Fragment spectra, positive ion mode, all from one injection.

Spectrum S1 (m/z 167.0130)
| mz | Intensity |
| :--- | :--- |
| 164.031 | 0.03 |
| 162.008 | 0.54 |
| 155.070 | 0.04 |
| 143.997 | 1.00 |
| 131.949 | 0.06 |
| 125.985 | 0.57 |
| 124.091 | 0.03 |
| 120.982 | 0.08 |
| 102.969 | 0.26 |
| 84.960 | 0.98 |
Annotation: Likely inorganic or metal-containing ion. Retention 802 s.

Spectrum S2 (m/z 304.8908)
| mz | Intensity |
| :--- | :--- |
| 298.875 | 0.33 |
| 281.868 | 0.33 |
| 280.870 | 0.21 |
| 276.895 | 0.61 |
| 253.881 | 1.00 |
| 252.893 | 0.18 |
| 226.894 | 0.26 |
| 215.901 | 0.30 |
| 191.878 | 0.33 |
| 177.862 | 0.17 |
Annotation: Likely inorganic or metal-containing ion. A better scan would help confirm this. Retention 825 s.

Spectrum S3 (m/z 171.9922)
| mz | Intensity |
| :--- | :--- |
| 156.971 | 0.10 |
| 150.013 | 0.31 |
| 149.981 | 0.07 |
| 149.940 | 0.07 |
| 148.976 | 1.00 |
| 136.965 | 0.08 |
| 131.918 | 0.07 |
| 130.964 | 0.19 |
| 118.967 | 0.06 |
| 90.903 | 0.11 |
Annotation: Probably not a sample metabolite as such: iron adduct ion, FeC4H8N2O2+. A better scan would help confirm this. Retention 832 s.

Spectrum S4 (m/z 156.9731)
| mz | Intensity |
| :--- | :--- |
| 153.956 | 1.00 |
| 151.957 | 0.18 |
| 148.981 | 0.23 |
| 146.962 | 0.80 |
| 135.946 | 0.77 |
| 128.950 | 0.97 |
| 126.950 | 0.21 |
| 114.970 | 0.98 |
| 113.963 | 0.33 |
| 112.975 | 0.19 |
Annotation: Likely inorganic or metal-containing ion. Retention 834 s.

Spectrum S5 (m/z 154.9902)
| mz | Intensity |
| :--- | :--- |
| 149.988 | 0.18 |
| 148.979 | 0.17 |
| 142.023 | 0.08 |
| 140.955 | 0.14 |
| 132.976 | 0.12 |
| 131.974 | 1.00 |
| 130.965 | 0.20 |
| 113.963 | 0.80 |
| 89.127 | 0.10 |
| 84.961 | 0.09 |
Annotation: Likely inorganic or metal-containing ion. Retention 836 s.

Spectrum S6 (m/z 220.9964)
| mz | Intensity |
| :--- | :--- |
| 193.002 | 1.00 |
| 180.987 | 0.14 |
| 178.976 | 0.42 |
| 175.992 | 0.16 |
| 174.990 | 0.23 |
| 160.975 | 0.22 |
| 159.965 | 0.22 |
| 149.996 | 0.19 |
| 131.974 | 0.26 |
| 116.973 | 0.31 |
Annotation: Neutral losses: CO to 193.002, CH2O2 to 174.990, C2H4O2 to 160.975. Retention 837 s.

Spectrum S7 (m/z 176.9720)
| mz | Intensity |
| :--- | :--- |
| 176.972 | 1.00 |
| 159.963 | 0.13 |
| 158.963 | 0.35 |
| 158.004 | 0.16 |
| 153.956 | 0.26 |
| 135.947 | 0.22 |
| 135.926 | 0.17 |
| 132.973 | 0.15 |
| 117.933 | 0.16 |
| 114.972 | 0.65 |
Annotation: Tentative composition CH7O6P2+. Retention 850 s.

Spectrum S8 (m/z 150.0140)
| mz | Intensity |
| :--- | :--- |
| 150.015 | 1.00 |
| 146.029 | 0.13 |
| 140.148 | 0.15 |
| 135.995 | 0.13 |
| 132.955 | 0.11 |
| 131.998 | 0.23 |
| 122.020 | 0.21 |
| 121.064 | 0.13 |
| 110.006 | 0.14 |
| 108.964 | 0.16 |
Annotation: Neutral losses: CO to 122.020. Retention 863 s.

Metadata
Sample origin: Mus musculus
MS platform: Bruker impact HD (Q-TOF)
Preparation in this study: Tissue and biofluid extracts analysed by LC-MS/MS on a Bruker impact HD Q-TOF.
Time: embryonic day 17.5
Material: urine
Treatment: poly(I:C) (maternal immune stimulation)
Study: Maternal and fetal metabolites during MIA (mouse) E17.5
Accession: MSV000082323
